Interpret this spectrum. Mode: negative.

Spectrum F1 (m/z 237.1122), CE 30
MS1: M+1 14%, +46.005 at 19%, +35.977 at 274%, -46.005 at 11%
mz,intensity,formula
59.0152,100,C2H3O2-
97.0326,59,
66.0004,49,
95.0494,46,C6H7O-
157.0771,25,
71.0137,22,C3H3O2-
96.0217,20,
83.0525,12,
137.0618,8,C8H9O2-
41.0033,6,C2HO-
81.0334,6,C5H5O-
79.9582,6,
Best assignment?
Tentative composition C13H17O4-. This scan alone may not settle the call. (p = 0.79). Observed at 1.1 min.

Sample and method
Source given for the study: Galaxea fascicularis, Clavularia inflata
MS platform: ABI Sciex 6600 TripleTOF
Treatment: control (27 °C)
Material: whole coral holobiont
Time: 72 h
Method: HILIC, negative mode
Sample: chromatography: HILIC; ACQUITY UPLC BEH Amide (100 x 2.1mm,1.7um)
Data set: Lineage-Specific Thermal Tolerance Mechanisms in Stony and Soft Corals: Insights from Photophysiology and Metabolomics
